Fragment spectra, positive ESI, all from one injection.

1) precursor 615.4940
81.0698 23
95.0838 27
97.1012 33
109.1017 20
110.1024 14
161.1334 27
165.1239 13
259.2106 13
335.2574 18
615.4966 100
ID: Tentative composition C39H67O5+. Retention time: 15.6 min.

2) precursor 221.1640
57.0346 12
57.0696 8 C4H9+
73.0481 12
91.0545 100 C7H7+
92.0578 21
105.0437 15 C6H5N2+
136.0709 11
137.0716 11 C7H9N2O+ (loss of C6H12)
149.0266 9
163.1112 8 C11H15O+ (loss of C2H6N2)
ID: Tentative composition C13H21N2O+. (p = 0.61). Retention time: 15.7 min.

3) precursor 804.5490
86.0957 35 C5H12N+
146.9805 100
149.1329 12 C11H17+
445.3505 14
599.5003 18
600.5074 12 C33H72NNaO4P+
621.4800 35
622.5078 27
745.4921 14
804.5518 33 C44H80NNaO8P+ (precursor)
ID: The ion is C44H80NNaO8P+. Likely class: Glycerophospholipids. This scan alone may not settle the call. (p = 0.94). Retention time: 15.8 min.

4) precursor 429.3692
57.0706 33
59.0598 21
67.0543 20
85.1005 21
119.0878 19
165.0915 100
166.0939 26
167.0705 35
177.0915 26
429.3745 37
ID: The ion is C29H49O2+. Retention time: 15.8 min.

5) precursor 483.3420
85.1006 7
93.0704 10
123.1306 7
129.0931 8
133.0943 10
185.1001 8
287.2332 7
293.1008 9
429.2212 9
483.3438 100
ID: The ion is C29H48NaO4+. This ion alone may not settle the call. Retention time: 15.9 min.

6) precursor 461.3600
57.0705 77 C4H9+
58.0724 15
59.0635 17
68.9978 12 C3HO2+
71.0848 61 C5H11+
85.1015 96 C6H13+
99.1166 32 C7H15+
141.1634 46 C10H21+
149.0237 100 C8H5O3+
155.1799 15 C11H23+
ID: [M+H]+ of C29H48O4; a weak lead is CC(C)CCCCCCCCOC(=O)c1ccccc1C(=O)OCCCCCCCC(C)C or something close to it. Likely class: Benzene and substituted derivatives. (p = 0.50). Retention time: 15.9 min.
Structure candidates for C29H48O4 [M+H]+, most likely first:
  15% CC(C)CCCCCCCCOC(=O)c1ccccc1C(=O)OCCCCCCCC(C)C
  8% 1-O-decyl 2-O-undecyl benzene-1,2-dicarboxylate, CCCCCCCCCCCOC(=O)c1ccccc1C(=O)OCCCCCCCCCC
  5% CC(C)CCCCCCCCCCOC(=O)c1ccccc1C(=O)OCCCCCC(C)C
  4% 1-O-decyl 2-O-(9-methyldecyl) benzene-1,2-dicarboxylate, CCCCCCCCCCOC(=O)c1ccccc1C(=O)OCCCCCCCCC(C)C
  3% 2-O-(8-methylnonyl) 1-O-undecyl benzene-1,2-dicarboxylate, CCCCCCCCCCCOC(=O)c1ccccc1C(=O)OCCCCCCCC(C)C
  65% none of these

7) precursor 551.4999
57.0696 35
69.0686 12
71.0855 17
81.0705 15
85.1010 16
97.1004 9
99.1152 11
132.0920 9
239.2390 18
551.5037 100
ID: The ion is C35H67O4+. Retention time: 16.0 min.

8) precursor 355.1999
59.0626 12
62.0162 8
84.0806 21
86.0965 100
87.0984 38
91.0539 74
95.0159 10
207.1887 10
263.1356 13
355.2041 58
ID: Fragments with one fitting formula: 91.0539 C7H7+, 86.0965 C5H12N+, 84.0806 C5H10N+. Often a marker: 91.0539 (benzyl or tropylium), 86.0965 (leucine or isoleucine immonium), 84.0806 (lysine or pipecolate immonium); isomers are possible. Retention time: 16.1 min.

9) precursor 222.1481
62.9920 11
65.0383 23 C5H5+
91.0534 100 C7H7+
92.0565 25
109.0637 10
123.0784 10
123.1145 12
145.0933 10
162.1274 10 C11H16N+ (loss of C2H4O2)
177.0880 11
ID: Tentative composition C13H20NO2+. (p = 0.87). Retention time: 16.2 min.

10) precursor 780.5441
86.0962 14 C5H12N+
146.9813 100 C2H5NaO4P+
147.9814 8
184.0735 31
575.5048 22 C37H67O4+
576.5087 9
597.4852 25
598.4939 16
721.4835 6
780.5548 48
ID: Tentatively the lipid PC 34:2 (C42H80NO8P, [M+Na]+). (p = 0.56). Retention time: 16.3 min.

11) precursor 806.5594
67.0559 13
81.0700 17 C6H9+
86.0954 16
89.0624 14
146.9817 100 C2H5NaO4P+
601.5159 19
602.5258 17
623.4992 37
624.5089 16
806.5666 19 C44H82NNaO8P+ (precursor)
ID: Tentatively the lipid PC 36:3 (C44H82NO8P, [M+Na]+). (p = 0.58). Retention time: 16.4 min.

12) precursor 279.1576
57.0693 15 C4H9+
79.0483 10
80.9469 9
109.1013 9 C8H13+
129.0695 10 C10H9+
133.0174 11
149.0236 100 C8H5O3+
150.0260 16
199.0269 12
217.1212 11 C14H17O2+ (loss of C2H6O2)
ID: Likely formula C16H22O4 ([M+H]+, ion C16H23O4+). Likely class: Benzene and substituted derivatives. (p = 0.87). Retention time: 16.4 min.
Structure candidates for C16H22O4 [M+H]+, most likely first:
  29% Dibutyl phthalate, CCCCOC(=O)c1ccccc1C(=O)OCCCC
  9% O=C1CCC2(CC1)OOC1(O2)C2CC3CC(C2)CC1C3
  5% Diisobutyl phthalate, CC(C)COC(=O)c1ccccc1C(=O)OCC(C)C
  57% none of these

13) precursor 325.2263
84.0794 29
86.0971 95 C5H12N+
91.0544 100 C7H7+
98.9844 40
105.0684 19
109.0995 14
116.9962 16
191.1093 12
233.1606 21
325.2268 18 C21H29N2O+ (precursor)
ID: The ion is C21H29N2O+. Likely class: Carboxylic acids and derivatives. This scan alone may not settle the call. (p = 0.93). Retention time: 16.4 min.

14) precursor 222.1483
58.0651 13 C3H8N+
80.9481 10
86.0581 8
91.0544 100 C7H7+
92.0565 15
96.9950 8
129.1031 11
147.1128 8
149.0221 18
205.0756 13
ID: Tentative composition C13H20NO2+. (p = 0.80). Retention time: 16.5 min.

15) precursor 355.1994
69.0687 9
83.0477 10
86.0964 100 C5H12N+
91.0544 93 C7H7+
97.1040 10
111.1152 9
160.0732 13
263.1381 12 C14H19N2O3+ (loss of C7H8)
264.1400 10
355.2039 24 C21H27N2O3+ (precursor)
ID: Tentative composition C21H27N2O3+. This scan alone may not settle the call. (p = 0.79). Retention time: 16.5 min.

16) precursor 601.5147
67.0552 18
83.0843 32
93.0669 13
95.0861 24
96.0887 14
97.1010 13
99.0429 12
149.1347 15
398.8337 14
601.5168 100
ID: Tentative composition C39H69O4+. This scan alone may not settle the call. Retention time: 16.8 min.

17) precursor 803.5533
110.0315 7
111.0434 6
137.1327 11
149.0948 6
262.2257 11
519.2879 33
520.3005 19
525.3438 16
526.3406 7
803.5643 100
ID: Fragments with one fitting formula: 137.1327 C10H17+. Retention time: 16.8 min.

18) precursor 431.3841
57.0690 7 C4H9+
95.0855 4 C7H11+
109.1013 6 C8H13+
111.1172 7 C8H15+
137.0959 13 C9H13O+
164.0839 7
165.0914 100 C10H13O2+
166.0970 8
226.9524 7
431.3835 16
ID: Tentative composition C29H51O2+. (p = 0.57). Retention time: 16.8 min.

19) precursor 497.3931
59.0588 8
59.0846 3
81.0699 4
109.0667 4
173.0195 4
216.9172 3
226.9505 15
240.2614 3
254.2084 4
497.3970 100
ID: The ion is C31H54NaO3+. This ion alone may not settle the call. Retention time: 17.0 min.

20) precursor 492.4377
57.0688 10
71.0855 7 C5H11+
107.0490 100 C7H7O+
108.0517 7
121.0655 9 C8H9O+
149.0599 84 C9H9O2+
150.0629 8
163.1113 34 C11H15O+
167.0704 38 C9H11O3+
419.3520 16 C27H47O3+ (loss of C4H11N)
ID: [M+NH4]+ of C31H54O3; a weak lead is octadecyl 3-(3-tert-butyl-4-hydroxyphenyl)propanoate, CCCCCCCCCCCCCCCCCCOC(=O)CCc1ccc(O)c(C(C)(C)C)c1 or something close to it. Likely class: Fatty Acyls. (p = 0.67). Retention time: 17.0 min.
Structure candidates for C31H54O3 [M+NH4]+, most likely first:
  67% octadecyl 3-(3-tert-butyl-4-hydroxyphenyl)propanoate, CCCCCCCCCCCCCCCCCCOC(=O)CCc1ccc(O)c(C(C)(C)C)c1
  4% tetradecyl 3-(3,5-ditert-butyl-4-hydroxyphenyl)propanoate, CCCCCCCCCCCCCCOC(=O)CCc1cc(C(C)(C)C)c(O)c(C(C)(C)C)c1
  29% none of these

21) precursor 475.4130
57.0702 10 C4H9+
107.0488 100 C7H7O+
108.0515 9
121.0655 5 C8H9O+
147.1166 5 C11H15+
149.0105 5
149.0592 82 C9H9O2+
163.1118 37 C11H15O+
167.0689 27
394.0490 5
ID: [M+H]+ of C31H54O3; a weak lead is octadecyl 3-(3-tert-butyl-4-hydroxyphenyl)propanoate, CCCCCCCCCCCCCCCCCCOC(=O)CCc1ccc(O)c(C(C)(C)C)c1 or something close to it. Likely class: Fatty Acyls. (p = 0.52). Retention time: 17.0 min.
Structure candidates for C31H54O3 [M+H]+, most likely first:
  40% octadecyl 3-(3-tert-butyl-4-hydroxyphenyl)propanoate, CCCCCCCCCCCCCCCCCCOC(=O)CCc1ccc(O)c(C(C)(C)C)c1
  4% tetradecyl 3-(3,5-ditert-butyl-4-hydroxyphenyl)propanoate, CCCCCCCCCCCCCCOC(=O)CCc1cc(C(C)(C)C)c(O)c(C(C)(C)C)c1
  56% none of these

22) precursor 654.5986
57.0689 20 C4H9+
60.0453 56
86.0601 21
90.0546 30
95.0849 24 C7H11+
262.2520 59 C18H32N+
280.2617 29
281.2671 21
298.2729 31 C18H36NO2+
654.6055 100 C40H80NO5+ (precursor)
ID: Tentative composition C40H80NO5+. (p = 0.68). Retention time: 17.0 min.

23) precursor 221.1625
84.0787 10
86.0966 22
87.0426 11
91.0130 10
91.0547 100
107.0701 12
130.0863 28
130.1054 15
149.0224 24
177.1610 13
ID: Tentative composition C13H21N2O+. This spectrum alone may not be enough to confirm it. Much of the strong signal is not assigned to this ion. Retention time: 17.1 min.

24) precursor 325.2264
60.0654 20
86.0957 100 C5H12N+
87.0826 12
87.1002 10
91.0535 97 C7H7+ benzyl/tropylium
91.0754 10
92.0559 11
98.9843 82
233.1649 44 C14H21N2O+ (loss of C7H8)
251.0770 10
ID: [M]+ of C21H29N2O, probably Denatonium, CC[N+](CC)(CC(=O)Nc1c(C)cccc1C)Cc1ccccc1. Likely class: Carboxylic acids and derivatives. (p = 0.86). Retention time: 17.1 min.
Structure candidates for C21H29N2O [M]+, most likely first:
  86% Denatonium, CC[N+](CC)(CC(=O)Nc1c(C)cccc1C)Cc1ccccc1
  14% none of these

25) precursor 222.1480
57.0698 13 C4H9+
69.0661 8
91.0544 100 C7H7+
101.9756 10
121.0658 10
124.0396 10 C6H6NO2+ (loss of C7H14)
147.1176 10 C11H15+ (loss of C2H5NO2)
149.0216 25
163.0749 9 C10H11O2+ (loss of C3H9N)
222.1509 8 C13H20NO2+ (precursor)
ID: Tentative composition C13H20NO2+. (p = 0.89). Retention time: 17.1 min.

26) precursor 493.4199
57.0711 14
71.0845 18 C5H11+
107.0486 75 C7H7O+
108.0514 28
149.0592 70 C9H9O2+
163.1121 28 C11H15O+
164.1115 9
167.0703 69 C9H11O3+
419.3460 14
493.4235 100 C31H57O4+ (precursor)
ID: Tentative composition C31H57O4+. This ion alone may not settle the call. (p = 0.72). Retention time: 17.1 min.

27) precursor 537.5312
73.0459 6
109.1017 5 C8H13+
111.0758 5
194.0223 5
281.2918 6
282.2797 100 C18H36NO+
283.2813 12
299.3073 9
345.1188 5
537.5355 45 C34H69N2O2+ (precursor)
ID: [M+H]+ of C34H68N2O2; a weak lead is N-[2-(hexadecanoylamino)ethyl]hexadecanamide, CCCCCCCCCCCCCCCC(=O)NCCNC(=O)CCCCCCCCCCCCCCC or something close to it. Likely class: Fatty Acyls. (p = 0.66). Retention time: 17.2 min.
Structure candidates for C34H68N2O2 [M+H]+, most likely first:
  66% N-[2-(hexadecanoylamino)ethyl]hexadecanamide, CCCCCCCCCCCCCCCC(=O)NCCNC(=O)CCCCCCCCCCCCCCC
  34% none of these

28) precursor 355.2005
55.0178 11 C3H3O+
59.0604 13 C2H7N2+
67.0544 10 C5H7+
70.0957 10
86.0967 100 C5H12N+
86.1189 15
87.0999 12
91.0539 37 C7H7+
263.1364 40
355.2034 69 C21H27N2O3+ (precursor)
ID: The ion is C21H27N2O3+. This scan alone may not settle the call. (p = 0.90). Retention time: 17.2 min.

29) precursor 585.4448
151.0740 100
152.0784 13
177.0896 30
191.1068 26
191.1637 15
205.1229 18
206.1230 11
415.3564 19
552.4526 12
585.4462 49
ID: No annotation. Retention time: 17.3 min.

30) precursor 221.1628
59.0501 14
65.0372 9
91.0541 100 C7H7+
120.0787 11
128.0611 8
129.1023 16 C6H13N2O+ (loss of C7H8)
129.8954 9
130.0851 9
130.1065 7
209.0088 8
ID: Tentative composition C13H21N2O+. This scan alone may not settle the call. (p = 0.84). Retention time: 17.5 min.

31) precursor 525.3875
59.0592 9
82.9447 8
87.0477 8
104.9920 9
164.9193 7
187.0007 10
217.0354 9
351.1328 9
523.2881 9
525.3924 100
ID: The ion is C32H54NaO4+. This ion alone may not settle the call. Retention time: 17.6 min.

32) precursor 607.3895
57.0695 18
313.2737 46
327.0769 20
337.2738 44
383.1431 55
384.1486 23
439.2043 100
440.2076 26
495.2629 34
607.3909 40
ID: Tentative composition C38H56O4P+. This scan alone may not settle the call. Retention time: 17.7 min.

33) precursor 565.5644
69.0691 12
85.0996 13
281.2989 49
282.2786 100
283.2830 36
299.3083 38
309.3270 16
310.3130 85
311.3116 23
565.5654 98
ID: The ion is C36H73N2O2+. This scan alone may not settle the call. Retention time: 17.9 min.

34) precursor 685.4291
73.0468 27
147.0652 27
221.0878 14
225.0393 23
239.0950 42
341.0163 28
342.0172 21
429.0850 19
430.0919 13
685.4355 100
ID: Tentative composition C42H63NaO4P+. This ion alone may not settle the call. Retention time: 17.9 min.

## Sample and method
Sample origin: Nepenthes x ventrata
MS platform: Bruker Daltonics maXis series
Study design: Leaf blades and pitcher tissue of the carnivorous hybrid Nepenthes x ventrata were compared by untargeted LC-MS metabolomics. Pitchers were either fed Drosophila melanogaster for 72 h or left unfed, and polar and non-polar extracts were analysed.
Run details: extract: non-polar (MTBE); material: leaf blade; treatment: untreated (no prey); time: 0 h; method: diluted 1:10 injection, positive mode
Data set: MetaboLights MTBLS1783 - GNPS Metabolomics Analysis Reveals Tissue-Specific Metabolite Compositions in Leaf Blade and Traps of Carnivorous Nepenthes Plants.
